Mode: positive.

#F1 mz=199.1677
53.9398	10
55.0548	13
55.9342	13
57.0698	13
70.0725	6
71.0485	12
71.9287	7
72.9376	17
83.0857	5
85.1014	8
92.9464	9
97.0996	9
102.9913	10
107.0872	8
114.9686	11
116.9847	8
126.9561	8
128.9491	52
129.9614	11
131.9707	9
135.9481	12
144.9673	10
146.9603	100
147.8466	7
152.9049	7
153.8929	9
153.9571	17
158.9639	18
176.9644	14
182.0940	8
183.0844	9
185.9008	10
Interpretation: Best ion formula, uncertain: C12H23O2+. A better scan would help confirm this. Some main peaks are unassigned, so the spectrum may be mixed. Eluted at 1138 s.

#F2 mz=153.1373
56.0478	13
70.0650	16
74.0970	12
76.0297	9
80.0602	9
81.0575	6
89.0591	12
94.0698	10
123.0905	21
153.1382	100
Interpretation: Peaks explained: 123.0905 C7H11N2+, 74.0970 C4H12N+, 70.0650 C4H8N+. Best ion formula, uncertain: C9H17N2+. Eluted at 1620 s.

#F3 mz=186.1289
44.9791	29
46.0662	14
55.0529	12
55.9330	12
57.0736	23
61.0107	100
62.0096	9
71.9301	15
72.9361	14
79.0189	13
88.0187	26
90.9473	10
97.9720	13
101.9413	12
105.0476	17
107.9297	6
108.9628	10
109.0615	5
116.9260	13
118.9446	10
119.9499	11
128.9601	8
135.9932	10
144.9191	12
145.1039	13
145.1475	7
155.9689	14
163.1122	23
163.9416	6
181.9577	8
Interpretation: Fragments with one fitting formula: 55.0529 C4H7+. Ranked ion formulas (unconfirmed): C10H20NS+ (37% of fragment height). Eluted at 691 s.

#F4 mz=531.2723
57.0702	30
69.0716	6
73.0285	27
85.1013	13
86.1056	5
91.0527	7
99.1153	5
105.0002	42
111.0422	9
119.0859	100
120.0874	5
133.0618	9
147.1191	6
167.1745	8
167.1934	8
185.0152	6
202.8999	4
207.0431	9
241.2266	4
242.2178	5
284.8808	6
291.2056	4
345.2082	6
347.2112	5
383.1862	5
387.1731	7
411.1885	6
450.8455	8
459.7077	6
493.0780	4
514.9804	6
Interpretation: Fragments with one fitting formula: 119.0859 C9H11+, 85.1013 C6H13+, 73.0285 C3H5O2+, 57.0702 C4H9+. Eluted at 1458 s.

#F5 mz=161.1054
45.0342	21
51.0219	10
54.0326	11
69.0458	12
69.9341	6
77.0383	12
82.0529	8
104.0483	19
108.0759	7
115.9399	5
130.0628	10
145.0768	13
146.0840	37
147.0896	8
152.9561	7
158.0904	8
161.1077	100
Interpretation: Neutral losses: CH5N to 130.0628. Ion C10H13N2+, likely [M+H]+ of C10H12N2; structure open. A better scan would help confirm this. Eluted at 1556 s.
Possible structures for C10H12N2 [M+H]+ (probability): 2,5,6-Trimethylbenzimidazole, Cc1nc2cc(C)c(C)cc2[nH]1 18%; something else 82%

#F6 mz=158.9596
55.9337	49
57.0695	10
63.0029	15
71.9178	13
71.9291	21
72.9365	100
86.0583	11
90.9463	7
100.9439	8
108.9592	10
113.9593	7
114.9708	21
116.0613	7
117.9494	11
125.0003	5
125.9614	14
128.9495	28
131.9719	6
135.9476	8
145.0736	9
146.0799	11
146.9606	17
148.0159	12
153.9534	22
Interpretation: Likely inorganic or metal-containing ion. Eluted at 919 s.

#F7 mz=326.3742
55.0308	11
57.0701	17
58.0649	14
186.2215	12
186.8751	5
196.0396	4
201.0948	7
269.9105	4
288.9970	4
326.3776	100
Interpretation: [M]+ of C22H48N; a weak lead is Didecyl-dimethylammonium, CCCCCCCCCC[N+](C)(C)CCCCCCCCCC or something close to it. A better scan would help confirm this. Eluted at 1072 s.
Possible structures for C22H48N [M]+ (probability): Didecyl-dimethylammonium, CCCCCCCCCC[N+](C)(C)CCCCCCCCCC 50%; something else 50%

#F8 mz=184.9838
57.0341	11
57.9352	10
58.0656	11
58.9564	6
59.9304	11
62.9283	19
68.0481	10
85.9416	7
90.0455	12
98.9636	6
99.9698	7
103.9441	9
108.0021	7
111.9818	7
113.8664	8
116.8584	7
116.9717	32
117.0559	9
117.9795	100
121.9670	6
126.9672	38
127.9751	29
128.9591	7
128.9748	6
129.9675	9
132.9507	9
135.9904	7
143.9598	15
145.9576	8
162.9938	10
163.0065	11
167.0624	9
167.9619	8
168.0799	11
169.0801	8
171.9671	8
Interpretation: Likely inorganic or metal-containing ion. A better scan would help confirm this. Eluted at 1584 s.

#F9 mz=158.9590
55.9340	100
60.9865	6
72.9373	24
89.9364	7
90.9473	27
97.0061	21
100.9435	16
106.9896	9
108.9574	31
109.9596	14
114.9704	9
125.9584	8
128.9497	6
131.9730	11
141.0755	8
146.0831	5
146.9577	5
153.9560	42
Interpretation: Likely inorganic or metal-containing ion. Eluted at 1159 s.

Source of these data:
Source: Nepenthes x ventrata
Instrument: Bruker Daltonics maXis series
Study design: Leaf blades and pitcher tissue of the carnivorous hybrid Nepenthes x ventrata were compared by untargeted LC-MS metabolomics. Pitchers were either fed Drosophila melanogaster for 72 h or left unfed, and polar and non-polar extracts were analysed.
Time: 72 h
Method: diluted 1:10 injection, positive mode
Extract: polar (methanol buffer)
Treatment: untreated (no prey)
Material: pitcher tissue
Study: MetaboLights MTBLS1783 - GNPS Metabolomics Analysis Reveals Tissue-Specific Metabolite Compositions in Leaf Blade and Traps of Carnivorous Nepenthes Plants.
Tags: GNPS Metabolomics MetaboLights
